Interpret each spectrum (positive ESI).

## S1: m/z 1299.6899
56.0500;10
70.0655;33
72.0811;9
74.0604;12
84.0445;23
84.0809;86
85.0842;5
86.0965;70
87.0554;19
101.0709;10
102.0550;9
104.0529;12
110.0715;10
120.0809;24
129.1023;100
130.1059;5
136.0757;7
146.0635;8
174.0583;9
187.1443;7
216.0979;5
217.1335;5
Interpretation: Small ions: 136.0757 C8H10NO+, 129.1023 C6H13N2O+, 120.0809 C8H10N+, 110.0715 C5H8N3+, 102.0550 C4H8NO2+, 101.0709 C4H9N2O+, 87.0554 C3H7N2O+, 86.0965 C5H12N+, 84.0809 C5H10N+, 84.0445 C4H6NO+, 74.0604 C3H8NO+, 72.0811 C4H10N+, 70.0655 C4H8N+, 56.0500 C3H6N+. Possible markers: 120.0809 (phenylalanine immonium), 86.0965 (leucine or isoleucine immonium), 84.0809 (lysine or pipecolate immonium). It comes off at 4.1 min.

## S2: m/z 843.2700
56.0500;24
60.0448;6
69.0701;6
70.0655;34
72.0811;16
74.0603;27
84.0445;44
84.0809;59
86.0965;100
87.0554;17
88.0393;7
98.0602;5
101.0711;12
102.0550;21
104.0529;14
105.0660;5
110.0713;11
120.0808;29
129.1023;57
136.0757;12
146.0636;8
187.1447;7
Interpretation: Small ions: 136.0757 C8H10NO+, 129.1023 C6H13N2O+, 120.0808 C8H10N+, 110.0713 C5H8N3+, 105.0660 C3H9N2O2+, 102.0550 C4H8NO2+, 101.0711 C4H9N2O+, 98.0602 C5H8NO+, 88.0393 C3H6NO2+, 87.0554 C3H7N2O+, 86.0965 C5H12N+, 84.0809 C5H10N+, 84.0445 C4H6NO+, 74.0603 C3H8NO+, 72.0811 C4H10N+, 70.0655 C4H8N+, 69.0701 C5H9+, 60.0448 C2H6NO+, 56.0500 C3H6N+. Possible markers: 120.0808 (phenylalanine immonium), 86.0965 (leucine or isoleucine immonium), 84.0809 (lysine or pipecolate immonium). It comes off at 4.0 min.

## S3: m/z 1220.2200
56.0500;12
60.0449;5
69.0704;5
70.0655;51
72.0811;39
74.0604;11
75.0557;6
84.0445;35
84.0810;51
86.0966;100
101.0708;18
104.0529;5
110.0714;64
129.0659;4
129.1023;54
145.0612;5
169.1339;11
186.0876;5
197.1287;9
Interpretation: Small ions: 169.1339 C9H17N2O+, 129.1023 C6H13N2O+, 110.0714 C5H8N3+, 101.0708 C4H9N2O+, 86.0966 C5H12N+, 84.0810 C5H10N+, 84.0445 C4H6NO+, 75.0557 C2H7N2O+, 74.0604 C3H8NO+, 72.0811 C4H10N+, 70.0655 C4H8N+, 56.0500 C3H6N+. Possible markers: 110.0714 (histidine immonium), 86.0966 (leucine or isoleucine immonium), 84.0810 (lysine or pipecolate immonium). It comes off at 3.7 min.

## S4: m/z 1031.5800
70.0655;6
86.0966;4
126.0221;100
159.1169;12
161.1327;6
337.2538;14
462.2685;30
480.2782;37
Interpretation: Small ions: 161.1327 C12H17+, 159.1169 C12H15+, 70.0655 C4H8N+. It comes off at 3.9 min.

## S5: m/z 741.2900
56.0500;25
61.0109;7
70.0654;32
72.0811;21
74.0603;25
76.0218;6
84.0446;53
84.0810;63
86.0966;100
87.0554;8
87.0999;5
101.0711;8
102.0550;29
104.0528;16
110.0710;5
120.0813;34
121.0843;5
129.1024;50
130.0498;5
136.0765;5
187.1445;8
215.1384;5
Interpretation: Small ions: 130.0498 C5H8NO3+, 129.1024 C6H13N2O+, 120.0813 C8H10N+, 102.0550 C4H8NO2+, 101.0711 C4H9N2O+, 87.0554 C3H7N2O+, 86.0966 C5H12N+, 84.0810 C5H10N+, 84.0446 C4H6NO+, 74.0603 C3H8NO+, 72.0811 C4H10N+, 70.0654 C4H8N+, 56.0500 C3H6N+. Possible markers: 120.0813 (phenylalanine immonium), 86.0966 (leucine or isoleucine immonium), 84.0810 (lysine or pipecolate immonium). It comes off at 4.2 min.

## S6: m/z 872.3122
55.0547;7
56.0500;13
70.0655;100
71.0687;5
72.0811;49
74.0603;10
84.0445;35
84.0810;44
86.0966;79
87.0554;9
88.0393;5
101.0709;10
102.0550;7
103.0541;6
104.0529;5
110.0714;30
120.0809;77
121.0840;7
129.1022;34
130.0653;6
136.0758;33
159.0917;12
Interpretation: Small ions: 159.0917 C10H11N2+, 136.0758 C8H10NO+, 130.0653 C9H8N+, 129.1022 C6H13N2O+, 120.0809 C8H10N+, 110.0714 C5H8N3+, 103.0541 C8H7+, 102.0550 C4H8NO2+, 101.0709 C4H9N2O+, 88.0393 C3H6NO2+, 87.0554 C3H7N2O+, 86.0966 C5H12N+, 84.0810 C5H10N+, 84.0445 C4H6NO+, 74.0603 C3H8NO+, 72.0811 C4H10N+, 70.0655 C4H8N+, 56.0500 C3H6N+, 55.0547 C4H7+. Possible markers: 136.0758 (tyrosine immonium), 120.0809 (phenylalanine immonium), 110.0714 (histidine immonium). It comes off at 5.2 min.

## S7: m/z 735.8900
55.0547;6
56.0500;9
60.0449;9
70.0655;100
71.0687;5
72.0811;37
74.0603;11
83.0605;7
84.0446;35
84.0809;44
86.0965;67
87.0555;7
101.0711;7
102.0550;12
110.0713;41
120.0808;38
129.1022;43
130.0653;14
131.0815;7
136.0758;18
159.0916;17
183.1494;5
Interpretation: Small ions: 159.0916 C10H11N2+, 136.0758 C8H10NO+, 131.0815 C5H11N2O2+, 130.0653 C9H8N+, 129.1022 C6H13N2O+, 120.0808 C8H10N+, 110.0713 C5H8N3+, 102.0550 C4H8NO2+, 101.0711 C4H9N2O+, 87.0555 C3H7N2O+, 86.0965 C5H12N+, 84.0809 C5H10N+, 84.0446 C4H6NO+, 83.0605 C4H7N2+, 74.0603 C3H8NO+, 72.0811 C4H10N+, 70.0655 C4H8N+, 60.0449 C2H6NO+, 56.0500 C3H6N+, 55.0547 C4H7+. Possible markers: 159.0916 (tryptophan immonium), 136.0758 (tyrosine immonium), 120.0808 (phenylalanine immonium). It comes off at 4.6 min.

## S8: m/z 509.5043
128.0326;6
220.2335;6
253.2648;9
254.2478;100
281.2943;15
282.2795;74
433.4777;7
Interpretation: Likely formula C32H64N2O2 ([M+H]+, ion C32H65N2O2+). Estimated probability 0.90. It comes off at 10.4 min.
Possible structures for C32H64N2O2 [M+H]+ (probability): N-[2-(tetradecanoylamino)ethyl]hexadecanamide, CCCCCCCCCCCCCCCC(=O)NCCNC(=O)CCCCCCCCCCCCC, p=0.50; none of these, p=0.50
Peak assignments: 433.4777 = C31H61+ loss of CH4N2O2; 282.2795 = C18H36NO+; 254.2478 = C16H32NO+; 253.2648 = C16H33N2+

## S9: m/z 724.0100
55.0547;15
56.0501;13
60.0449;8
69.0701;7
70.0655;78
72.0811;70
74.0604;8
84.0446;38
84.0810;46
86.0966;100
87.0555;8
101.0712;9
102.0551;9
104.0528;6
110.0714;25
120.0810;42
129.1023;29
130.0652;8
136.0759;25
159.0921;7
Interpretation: Small ions: 159.0921 C10H11N2+, 136.0759 C8H10NO+, 130.0652 C9H8N+, 129.1023 C6H13N2O+, 120.0810 C8H10N+, 110.0714 C5H8N3+, 102.0551 C4H8NO2+, 101.0712 C4H9N2O+, 87.0555 C3H7N2O+, 86.0966 C5H12N+, 84.0810 C5H10N+, 84.0446 C4H6NO+, 74.0604 C3H8NO+, 72.0811 C4H10N+, 70.0655 C4H8N+, 69.0701 C5H9+, 60.0449 C2H6NO+, 56.0501 C3H6N+, 55.0547 C4H7+. Possible markers: 136.0759 (tyrosine immonium), 120.0810 (phenylalanine immonium), 110.0714 (histidine immonium). It comes off at 4.8 min.

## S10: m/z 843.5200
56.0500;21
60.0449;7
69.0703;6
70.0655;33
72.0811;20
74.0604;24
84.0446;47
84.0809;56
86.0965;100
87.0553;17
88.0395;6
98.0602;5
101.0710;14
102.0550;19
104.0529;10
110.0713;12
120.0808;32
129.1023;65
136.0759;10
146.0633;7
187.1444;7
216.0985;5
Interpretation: Small ions: 136.0759 C8H10NO+, 129.1023 C6H13N2O+, 120.0808 C8H10N+, 110.0713 C5H8N3+, 102.0550 C4H8NO2+, 101.0710 C4H9N2O+, 88.0395 C3H6NO2+, 87.0553 C3H7N2O+, 86.0965 C5H12N+, 84.0809 C5H10N+, 84.0446 C4H6NO+, 74.0604 C3H8NO+, 72.0811 C4H10N+, 70.0655 C4H8N+, 69.0703 C5H9+, 60.0449 C2H6NO+, 56.0500 C3H6N+. Possible markers: 120.0808 (phenylalanine immonium), 86.0965 (leucine or isoleucine immonium), 84.0809 (lysine or pipecolate immonium). It comes off at 4.0 min.

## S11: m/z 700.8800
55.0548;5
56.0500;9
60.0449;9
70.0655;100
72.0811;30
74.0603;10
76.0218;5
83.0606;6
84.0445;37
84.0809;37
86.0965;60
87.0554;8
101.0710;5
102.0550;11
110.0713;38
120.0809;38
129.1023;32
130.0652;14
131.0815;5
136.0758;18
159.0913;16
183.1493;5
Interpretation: Small ions: 159.0913 C10H11N2+, 136.0758 C8H10NO+, 131.0815 C5H11N2O2+, 130.0652 C9H8N+, 129.1023 C6H13N2O+, 120.0809 C8H10N+, 110.0713 C5H8N3+, 102.0550 C4H8NO2+, 101.0710 C4H9N2O+, 87.0554 C3H7N2O+, 86.0965 C5H12N+, 84.0809 C5H10N+, 84.0445 C4H6NO+, 83.0606 C4H7N2+, 74.0603 C3H8NO+, 72.0811 C4H10N+, 70.0655 C4H8N+, 60.0449 C2H6NO+, 56.0500 C3H6N+, 55.0548 C4H7+. Possible markers: 159.0913 (tryptophan immonium), 136.0758 (tyrosine immonium), 120.0809 (phenylalanine immonium). It comes off at 4.5 min.

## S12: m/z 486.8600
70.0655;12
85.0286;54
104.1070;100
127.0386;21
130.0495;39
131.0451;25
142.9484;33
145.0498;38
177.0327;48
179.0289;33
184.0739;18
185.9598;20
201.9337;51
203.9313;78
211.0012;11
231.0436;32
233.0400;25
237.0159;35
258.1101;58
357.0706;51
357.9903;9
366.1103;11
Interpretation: Small ions: 145.0498 C6H9O4+, 130.0495 C5H8NO3+, 127.0386 C6H7O3+, 104.1070 C5H14NO+, 85.0286 C4H5O2+, 70.0655 C4H8N+. Possible markers: 104.1070 (choline). It comes off at 0.3 min.

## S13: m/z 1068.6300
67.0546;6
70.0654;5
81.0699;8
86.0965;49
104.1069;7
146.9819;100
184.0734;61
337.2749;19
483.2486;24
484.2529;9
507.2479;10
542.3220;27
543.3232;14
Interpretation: Small ions: 104.1069 C5H14NO+, 86.0965 C5H12N+, 81.0699 C6H9+, 70.0654 C4H8N+, 67.0546 C5H7+. It comes off at 6.0 min.

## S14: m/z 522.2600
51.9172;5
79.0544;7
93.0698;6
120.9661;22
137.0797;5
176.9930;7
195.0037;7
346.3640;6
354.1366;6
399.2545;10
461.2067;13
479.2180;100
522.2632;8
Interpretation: Tentatively the lipid LPE 20:5 (C25H42NO7P, [M+Na]+). Estimated probability 0.67. It comes off at 5.7 min.
Peak assignments: 522.2632 = C25H42NNaO7P+ (precursor); 479.2180 = C23H37NaO7P+ loss of C2H5N; 461.2067 = C23H35NaO6P+ loss of C2H7NO; 399.2545 = C21H38NO4P+•; 195.0037 = C3H9NaO6P+; 176.9930 = C3H7NaO5P+; 93.0698 = C7H9+; 79.0544 = C6H7+

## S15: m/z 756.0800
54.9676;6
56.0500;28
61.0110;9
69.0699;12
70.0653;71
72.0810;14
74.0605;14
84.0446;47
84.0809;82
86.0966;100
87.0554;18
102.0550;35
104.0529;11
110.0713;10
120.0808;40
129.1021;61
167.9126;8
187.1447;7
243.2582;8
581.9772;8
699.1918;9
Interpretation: Small ions: 129.1021 C6H13N2O+, 120.0808 C8H10N+, 110.0713 C5H8N3+, 102.0550 C4H8NO2+, 87.0554 C3H7N2O+, 86.0966 C5H12N+, 84.0809 C5H10N+, 84.0446 C4H6NO+, 74.0605 C3H8NO+, 72.0810 C4H10N+, 70.0653 C4H8N+, 69.0699 C5H9+, 56.0500 C3H6N+. Possible markers: 120.0808 (phenylalanine immonium), 86.0966 (leucine or isoleucine immonium), 84.0809 (lysine or pipecolate immonium). It comes off at 12.0 min.

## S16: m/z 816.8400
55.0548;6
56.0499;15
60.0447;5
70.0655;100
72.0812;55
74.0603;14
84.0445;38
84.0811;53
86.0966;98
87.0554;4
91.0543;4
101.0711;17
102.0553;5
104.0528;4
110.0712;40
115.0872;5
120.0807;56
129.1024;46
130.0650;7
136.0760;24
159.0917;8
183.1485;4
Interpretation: Small ions: 159.0917 C10H11N2+, 136.0760 C8H10NO+, 130.0650 C9H8N+, 129.1024 C6H13N2O+, 120.0807 C8H10N+, 115.0872 C5H11N2O+, 110.0712 C5H8N3+, 102.0553 C4H8NO2+, 101.0711 C4H9N2O+, 86.0966 C5H12N+, 84.0811 C5H10N+, 84.0445 C4H6NO+, 74.0603 C3H8NO+, 72.0812 C4H10N+, 70.0655 C4H8N+, 60.0447 C2H6NO+, 56.0499 C3H6N+, 55.0548 C4H7+. Possible markers: 136.0760 (tyrosine immonium), 120.0807 (phenylalanine immonium), 110.0712 (histidine immonium). It comes off at 5.2 min.

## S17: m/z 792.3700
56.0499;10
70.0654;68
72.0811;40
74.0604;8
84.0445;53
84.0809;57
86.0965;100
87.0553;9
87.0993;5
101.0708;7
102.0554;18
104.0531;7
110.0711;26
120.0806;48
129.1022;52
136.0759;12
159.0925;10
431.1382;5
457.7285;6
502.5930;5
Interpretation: Small ions: 136.0759 C8H10NO+, 129.1022 C6H13N2O+, 120.0806 C8H10N+, 110.0711 C5H8N3+, 102.0554 C4H8NO2+, 101.0708 C4H9N2O+, 87.0553 C3H7N2O+, 86.0965 C5H12N+, 84.0809 C5H10N+, 84.0445 C4H6NO+, 74.0604 C3H8NO+, 72.0811 C4H10N+, 70.0654 C4H8N+, 56.0499 C3H6N+. Possible markers: 120.0806 (phenylalanine immonium), 110.0711 (histidine immonium), 86.0965 (leucine or isoleucine immonium). It comes off at 12.0 min.

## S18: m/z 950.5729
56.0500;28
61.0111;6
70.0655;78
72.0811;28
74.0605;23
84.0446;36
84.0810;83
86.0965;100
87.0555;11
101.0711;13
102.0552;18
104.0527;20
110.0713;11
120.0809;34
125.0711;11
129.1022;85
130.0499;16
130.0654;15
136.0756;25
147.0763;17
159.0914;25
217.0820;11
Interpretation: Small ions: 159.0914 C10H11N2+, 147.0763 C5H11N2O3+, 136.0756 C8H10NO+, 130.0654 C9H8N+, 130.0499 C5H8NO3+, 129.1022 C6H13N2O+, 125.0711 C6H9N2O+, 120.0809 C8H10N+, 110.0713 C5H8N3+, 102.0552 C4H8NO2+, 101.0711 C4H9N2O+, 87.0555 C3H7N2O+, 86.0965 C5H12N+, 84.0810 C5H10N+, 84.0446 C4H6NO+, 74.0605 C3H8NO+, 72.0811 C4H10N+, 70.0655 C4H8N+, 56.0500 C3H6N+. Possible markers: 159.0914 (tryptophan immonium), 136.0756 (tyrosine immonium), 130.0654 (indole methylene). It comes off at 4.1 min.

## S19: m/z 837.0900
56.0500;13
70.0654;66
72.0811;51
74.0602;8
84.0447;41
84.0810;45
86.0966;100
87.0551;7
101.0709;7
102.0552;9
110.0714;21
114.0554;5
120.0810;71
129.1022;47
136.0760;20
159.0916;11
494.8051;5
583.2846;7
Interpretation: Small ions: 159.0916 C10H11N2+, 136.0760 C8H10NO+, 129.1022 C6H13N2O+, 120.0810 C8H10N+, 114.0554 C5H8NO2+, 110.0714 C5H8N3+, 102.0552 C4H8NO2+, 101.0709 C4H9N2O+, 87.0551 C3H7N2O+, 86.0966 C5H12N+, 84.0810 C5H10N+, 84.0447 C4H6NO+, 74.0602 C3H8NO+, 72.0811 C4H10N+, 70.0654 C4H8N+, 56.0500 C3H6N+. Possible markers: 136.0760 (tyrosine immonium), 120.0810 (phenylalanine immonium), 110.0714 (histidine immonium). It comes off at 4.4 min.

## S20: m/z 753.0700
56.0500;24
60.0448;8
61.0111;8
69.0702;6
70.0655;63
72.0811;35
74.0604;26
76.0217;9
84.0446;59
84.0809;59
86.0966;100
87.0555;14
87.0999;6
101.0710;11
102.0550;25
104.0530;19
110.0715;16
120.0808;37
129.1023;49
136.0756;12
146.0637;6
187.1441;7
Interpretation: Small ions: 136.0756 C8H10NO+, 129.1023 C6H13N2O+, 120.0808 C8H10N+, 110.0715 C5H8N3+, 102.0550 C4H8NO2+, 101.0710 C4H9N2O+, 87.0555 C3H7N2O+, 86.0966 C5H12N+, 84.0809 C5H10N+, 84.0446 C4H6NO+, 74.0604 C3H8NO+, 72.0811 C4H10N+, 70.0655 C4H8N+, 69.0702 C5H9+, 60.0448 C2H6NO+, 56.0500 C3H6N+. Possible markers: 120.0808 (phenylalanine immonium), 110.0715 (histidine immonium), 86.0966 (leucine or isoleucine immonium). It comes off at 5.1 min.

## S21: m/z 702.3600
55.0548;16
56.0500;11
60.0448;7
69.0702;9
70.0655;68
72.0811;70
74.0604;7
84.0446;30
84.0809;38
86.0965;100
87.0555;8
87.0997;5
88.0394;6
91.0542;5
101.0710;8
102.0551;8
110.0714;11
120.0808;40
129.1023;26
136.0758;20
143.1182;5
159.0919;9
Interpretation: Tentative formulas, best first: C36H52N3O11+ 0.19. Small ions: 159.0919 C10H11N2+, 143.1182 C7H15N2O+, 136.0758 C8H10NO+, 129.1023 C6H13N2O+, 120.0808 C8H10N+, 110.0714 C5H8N3+, 102.0551 C4H8NO2+, 101.0710 C4H9N2O+, 88.0394 C3H6NO2+, 87.0555 C3H7N2O+, 86.0965 C5H12N+, 84.0809 C5H10N+, 84.0446 C4H6NO+, 74.0604 C3H8NO+, 72.0811 C4H10N+, 70.0655 C4H8N+, 69.0702 C5H9+, 60.0448 C2H6NO+, 56.0500 C3H6N+, 55.0548 C4H7+. Possible markers: 136.0758 (tyrosine immonium), 120.0808 (phenylalanine immonium), 86.0965 (leucine or isoleucine immonium). It comes off at 4.6 min.

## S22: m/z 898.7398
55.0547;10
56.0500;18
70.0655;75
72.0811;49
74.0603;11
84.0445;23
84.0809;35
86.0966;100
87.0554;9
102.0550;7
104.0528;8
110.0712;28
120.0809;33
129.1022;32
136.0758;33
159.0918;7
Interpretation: Small ions: 159.0918 C10H11N2+, 136.0758 C8H10NO+, 129.1022 C6H13N2O+, 120.0809 C8H10N+, 110.0712 C5H8N3+, 102.0550 C4H8NO2+, 87.0554 C3H7N2O+, 86.0966 C5H12N+, 84.0809 C5H10N+, 84.0445 C4H6NO+, 74.0603 C3H8NO+, 72.0811 C4H10N+, 70.0655 C4H8N+, 56.0500 C3H6N+, 55.0547 C4H7+. Possible markers: 136.0758 (tyrosine immonium), 120.0809 (phenylalanine immonium), 110.0712 (histidine immonium). It comes off at 5.5 min.

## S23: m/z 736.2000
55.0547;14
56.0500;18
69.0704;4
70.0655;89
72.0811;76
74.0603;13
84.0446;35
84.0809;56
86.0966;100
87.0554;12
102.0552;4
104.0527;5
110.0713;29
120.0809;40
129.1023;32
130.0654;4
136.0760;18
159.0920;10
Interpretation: Tentative formulas, best first: C23H38N5O22+ 0.16. Small ions: 159.0920 C10H11N2+, 136.0760 C8H10NO+, 129.1023 C6H13N2O+, 120.0809 C8H10N+, 110.0713 C5H8N3+, 87.0554 C3H7N2O+, 86.0966 C5H12N+, 84.0809 C5H10N+, 84.0446 C4H6NO+, 74.0603 C3H8NO+, 72.0811 C4H10N+, 70.0655 C4H8N+, 56.0500 C3H6N+, 55.0547 C4H7+. Possible markers: 136.0760 (tyrosine immonium), 120.0809 (phenylalanine immonium), 110.0713 (histidine immonium). It comes off at 5.2 min.

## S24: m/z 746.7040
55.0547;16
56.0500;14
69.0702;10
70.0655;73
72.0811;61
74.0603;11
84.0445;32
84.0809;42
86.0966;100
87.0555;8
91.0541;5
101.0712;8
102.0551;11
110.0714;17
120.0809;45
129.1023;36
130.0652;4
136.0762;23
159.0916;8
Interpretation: Tentative formulas, best first: C48H92NO4+ 0.19. Small ions: 159.0916 C10H11N2+, 136.0762 C8H10NO+, 129.1023 C6H13N2O+, 120.0809 C8H10N+, 110.0714 C5H8N3+, 102.0551 C4H8NO2+, 101.0712 C4H9N2O+, 87.0555 C3H7N2O+, 86.0966 C5H12N+, 84.0809 C5H10N+, 84.0445 C4H6NO+, 74.0603 C3H8NO+, 72.0811 C4H10N+, 70.0655 C4H8N+, 69.0702 C5H9+, 56.0500 C3H6N+, 55.0547 C4H7+. Possible markers: 136.0762 (tyrosine immonium), 120.0809 (phenylalanine immonium), 110.0714 (histidine immonium). It comes off at 4.8 min.

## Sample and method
Organism or sample type: Mus musculus
MS platform: Q Exactive
Preparation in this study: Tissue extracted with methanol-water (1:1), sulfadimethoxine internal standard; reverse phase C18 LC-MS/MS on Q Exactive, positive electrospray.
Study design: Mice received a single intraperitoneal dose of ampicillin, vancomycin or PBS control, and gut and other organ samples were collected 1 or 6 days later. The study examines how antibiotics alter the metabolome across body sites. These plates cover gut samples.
Extract: methanol-water (1:1)
Material: liver
Method: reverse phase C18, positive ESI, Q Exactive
Study: ABX 3D Mouse Plates 1-16
Keywords: 3DMouse
Repository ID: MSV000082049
